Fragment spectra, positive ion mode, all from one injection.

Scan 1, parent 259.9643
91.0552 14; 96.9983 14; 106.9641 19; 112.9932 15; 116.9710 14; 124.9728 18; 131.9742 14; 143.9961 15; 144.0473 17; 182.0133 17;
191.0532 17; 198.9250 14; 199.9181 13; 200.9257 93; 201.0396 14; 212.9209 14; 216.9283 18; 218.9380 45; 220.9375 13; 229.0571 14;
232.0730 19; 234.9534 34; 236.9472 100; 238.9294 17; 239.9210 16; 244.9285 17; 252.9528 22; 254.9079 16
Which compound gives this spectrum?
Reads as inorganic or metal-containing ion. Confidence 0.65. Retention time: 278 s.

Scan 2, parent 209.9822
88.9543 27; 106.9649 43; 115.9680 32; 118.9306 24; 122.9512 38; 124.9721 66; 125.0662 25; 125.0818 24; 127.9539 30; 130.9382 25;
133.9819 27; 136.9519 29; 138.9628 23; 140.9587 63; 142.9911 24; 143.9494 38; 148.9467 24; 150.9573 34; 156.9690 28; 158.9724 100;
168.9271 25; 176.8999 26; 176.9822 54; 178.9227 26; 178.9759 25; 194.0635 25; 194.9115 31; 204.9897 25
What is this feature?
Reads as inorganic or metal-containing ion. Confidence 0.65. Retention time: 279 s.

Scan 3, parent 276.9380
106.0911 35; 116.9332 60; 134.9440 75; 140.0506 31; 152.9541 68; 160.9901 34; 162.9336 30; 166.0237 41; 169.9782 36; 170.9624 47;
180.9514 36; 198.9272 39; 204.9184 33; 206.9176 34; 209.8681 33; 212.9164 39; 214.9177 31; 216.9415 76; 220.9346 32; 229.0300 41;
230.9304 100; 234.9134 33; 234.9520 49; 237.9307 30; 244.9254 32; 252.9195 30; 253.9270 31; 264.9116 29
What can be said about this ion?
Reads as inorganic or metal-containing ion. Confidence 0.65. Retention time: 279 s.

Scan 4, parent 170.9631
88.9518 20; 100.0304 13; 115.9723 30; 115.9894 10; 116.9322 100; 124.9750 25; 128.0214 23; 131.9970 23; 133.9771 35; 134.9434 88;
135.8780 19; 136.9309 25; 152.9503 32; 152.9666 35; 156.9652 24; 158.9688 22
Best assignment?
Reads as inorganic or metal-containing ion. Confidence 0.65. Retention time: 285 s.

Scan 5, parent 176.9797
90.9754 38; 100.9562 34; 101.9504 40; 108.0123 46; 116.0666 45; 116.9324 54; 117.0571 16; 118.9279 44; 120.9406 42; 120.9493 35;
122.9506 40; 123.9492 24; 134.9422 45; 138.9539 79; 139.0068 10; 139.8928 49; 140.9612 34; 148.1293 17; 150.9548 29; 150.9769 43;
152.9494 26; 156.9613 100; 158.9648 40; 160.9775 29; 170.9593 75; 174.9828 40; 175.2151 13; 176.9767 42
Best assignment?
Reads as inorganic or metal-containing ion. Confidence 0.65. Retention time: 289 s.

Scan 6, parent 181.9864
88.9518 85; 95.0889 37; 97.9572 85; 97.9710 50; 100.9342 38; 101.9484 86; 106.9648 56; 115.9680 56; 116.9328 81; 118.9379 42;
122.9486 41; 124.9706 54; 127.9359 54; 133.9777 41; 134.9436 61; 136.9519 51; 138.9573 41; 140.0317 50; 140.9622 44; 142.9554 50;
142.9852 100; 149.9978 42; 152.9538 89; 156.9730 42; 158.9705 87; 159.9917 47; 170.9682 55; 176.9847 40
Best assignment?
Reads as inorganic or metal-containing ion. Confidence 0.65. Retention time: 291 s.

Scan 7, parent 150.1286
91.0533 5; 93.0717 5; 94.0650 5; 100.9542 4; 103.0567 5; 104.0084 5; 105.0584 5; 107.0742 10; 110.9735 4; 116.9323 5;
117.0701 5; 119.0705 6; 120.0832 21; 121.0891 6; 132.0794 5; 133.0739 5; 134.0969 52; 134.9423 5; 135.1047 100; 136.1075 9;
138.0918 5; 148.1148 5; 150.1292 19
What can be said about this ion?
Candidate ion formulas, none certain: C10H16N+, score 0.53. If right, neutral C10H15N, [M+H]+. Assuming C10H16N+: assigned ions: 134.0969 C9H12N+, 94.0650 C6H8N+. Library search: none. Retention time: 299 s.

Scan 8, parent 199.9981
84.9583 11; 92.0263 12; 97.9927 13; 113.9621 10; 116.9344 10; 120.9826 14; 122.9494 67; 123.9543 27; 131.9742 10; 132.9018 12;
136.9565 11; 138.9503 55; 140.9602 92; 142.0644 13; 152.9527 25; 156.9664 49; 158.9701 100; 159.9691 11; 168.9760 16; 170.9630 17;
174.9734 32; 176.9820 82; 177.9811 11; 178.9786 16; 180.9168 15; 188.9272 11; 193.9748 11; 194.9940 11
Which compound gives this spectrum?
Reads as inorganic or metal-containing ion. Confidence 0.80. Retention time: 299 s.

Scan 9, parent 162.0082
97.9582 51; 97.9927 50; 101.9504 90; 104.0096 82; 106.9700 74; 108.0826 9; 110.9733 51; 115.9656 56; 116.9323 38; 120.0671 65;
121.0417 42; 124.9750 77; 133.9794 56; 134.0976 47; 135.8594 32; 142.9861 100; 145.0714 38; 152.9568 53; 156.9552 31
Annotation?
Reads as inorganic or metal-containing ion. Confidence 0.65. Retention time: 300 s.

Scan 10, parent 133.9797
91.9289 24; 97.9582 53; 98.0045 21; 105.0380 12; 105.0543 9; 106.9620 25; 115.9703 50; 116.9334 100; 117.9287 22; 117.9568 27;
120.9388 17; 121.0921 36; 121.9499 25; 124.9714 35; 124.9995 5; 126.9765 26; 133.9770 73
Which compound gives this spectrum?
Reads as inorganic or metal-containing ion. Confidence 0.65. Retention time: 302 s.

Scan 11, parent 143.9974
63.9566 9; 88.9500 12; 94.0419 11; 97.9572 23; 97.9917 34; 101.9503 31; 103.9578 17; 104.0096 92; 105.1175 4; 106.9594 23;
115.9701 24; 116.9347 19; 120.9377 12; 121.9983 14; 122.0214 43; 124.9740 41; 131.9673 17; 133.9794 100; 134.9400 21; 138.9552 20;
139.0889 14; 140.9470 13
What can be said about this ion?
Reads as inorganic or metal-containing ion. Confidence 0.65. Retention time: 303 s.

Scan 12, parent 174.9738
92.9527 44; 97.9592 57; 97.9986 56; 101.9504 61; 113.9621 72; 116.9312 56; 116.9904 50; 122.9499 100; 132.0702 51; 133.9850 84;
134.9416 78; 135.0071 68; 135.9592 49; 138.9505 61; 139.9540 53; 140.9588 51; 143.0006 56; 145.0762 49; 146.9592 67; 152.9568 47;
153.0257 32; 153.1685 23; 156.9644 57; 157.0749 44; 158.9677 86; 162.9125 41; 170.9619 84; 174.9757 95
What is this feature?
Reads as inorganic or metal-containing ion. Confidence 0.65. Retention time: 304 s.

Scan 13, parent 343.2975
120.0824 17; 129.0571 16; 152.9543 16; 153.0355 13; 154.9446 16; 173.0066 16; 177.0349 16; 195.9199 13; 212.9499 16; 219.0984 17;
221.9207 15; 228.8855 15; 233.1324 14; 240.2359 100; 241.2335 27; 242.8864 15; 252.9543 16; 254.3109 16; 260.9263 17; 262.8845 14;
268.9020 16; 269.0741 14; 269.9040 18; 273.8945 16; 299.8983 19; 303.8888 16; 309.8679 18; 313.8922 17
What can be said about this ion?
Tentative composition C19H39N2O3+. Much of the strong signal is not assigned to this ion. Retention time: 305 s.

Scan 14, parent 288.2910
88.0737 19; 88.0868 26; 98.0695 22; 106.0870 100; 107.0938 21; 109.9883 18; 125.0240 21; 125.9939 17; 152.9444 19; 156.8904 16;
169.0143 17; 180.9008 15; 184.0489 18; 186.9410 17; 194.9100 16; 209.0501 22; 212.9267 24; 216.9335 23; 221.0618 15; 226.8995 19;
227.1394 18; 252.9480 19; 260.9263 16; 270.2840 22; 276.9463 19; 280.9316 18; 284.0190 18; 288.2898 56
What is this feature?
Tentative composition C17H38NO2+. Much of the strong signal is not assigned to this ion. Retention time: 316 s.

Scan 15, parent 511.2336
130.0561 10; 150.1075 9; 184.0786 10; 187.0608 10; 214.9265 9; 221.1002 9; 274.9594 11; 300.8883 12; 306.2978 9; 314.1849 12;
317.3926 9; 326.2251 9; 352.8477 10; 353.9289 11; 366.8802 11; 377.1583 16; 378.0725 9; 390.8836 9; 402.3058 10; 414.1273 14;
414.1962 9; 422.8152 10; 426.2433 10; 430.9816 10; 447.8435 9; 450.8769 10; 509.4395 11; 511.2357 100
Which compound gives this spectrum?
Tentative composition C27H36NaO8+. Retention time: 324 s.

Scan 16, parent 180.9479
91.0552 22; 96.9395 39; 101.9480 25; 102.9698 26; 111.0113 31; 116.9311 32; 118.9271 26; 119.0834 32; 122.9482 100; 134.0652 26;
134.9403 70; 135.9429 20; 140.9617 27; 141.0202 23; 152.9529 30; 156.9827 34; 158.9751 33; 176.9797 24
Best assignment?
Reads as inorganic or metal-containing ion. Confidence 0.65. Retention time: 324 s.

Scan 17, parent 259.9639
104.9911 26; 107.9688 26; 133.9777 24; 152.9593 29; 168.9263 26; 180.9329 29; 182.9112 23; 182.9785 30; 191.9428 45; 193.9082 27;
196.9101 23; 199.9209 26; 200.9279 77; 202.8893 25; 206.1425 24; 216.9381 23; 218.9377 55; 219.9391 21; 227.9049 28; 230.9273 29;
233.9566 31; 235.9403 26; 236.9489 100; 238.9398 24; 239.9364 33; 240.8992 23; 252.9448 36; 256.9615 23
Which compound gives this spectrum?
Reads as inorganic or metal-containing ion. Confidence 0.65. Retention time: 324 s.

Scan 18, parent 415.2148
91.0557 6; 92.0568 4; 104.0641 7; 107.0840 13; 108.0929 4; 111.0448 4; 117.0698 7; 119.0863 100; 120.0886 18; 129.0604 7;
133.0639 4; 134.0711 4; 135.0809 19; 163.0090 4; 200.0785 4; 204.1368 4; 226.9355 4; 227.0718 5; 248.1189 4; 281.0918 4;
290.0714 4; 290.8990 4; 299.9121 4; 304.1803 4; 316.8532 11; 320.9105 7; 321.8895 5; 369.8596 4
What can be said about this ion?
The ion is C24H31O6+. A better scan would help confirm this. Confidence 0.96. Retention time: 325 s.
Annotated peaks: 91.0557 = C7H7+; 117.0698 = C9H9+; 119.0863 = C9H11+; 135.0809 = C9H11O+; 227.0718 = C14H11O3+

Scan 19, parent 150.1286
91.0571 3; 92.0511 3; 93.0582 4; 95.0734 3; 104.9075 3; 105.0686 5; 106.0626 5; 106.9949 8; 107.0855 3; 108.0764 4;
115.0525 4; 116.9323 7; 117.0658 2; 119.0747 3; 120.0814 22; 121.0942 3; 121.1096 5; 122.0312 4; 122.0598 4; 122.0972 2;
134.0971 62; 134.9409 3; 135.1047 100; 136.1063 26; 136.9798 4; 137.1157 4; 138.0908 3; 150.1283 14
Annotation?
Candidate ion formulas, none certain: C10H16N+, score 0.45. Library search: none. Retention time: 332 s.

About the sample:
Organism or sample type: Homo sapiens
Mass spectrometer: maXis
Preparation in this study: Mucus samples analysed by UPLC-MS/MS on a maXis QTOF instrument.
Material: sinus mucus
Study: CF sinusitis samples
Keywords: cystic fibrosis, sinusitis, sputum
Accession: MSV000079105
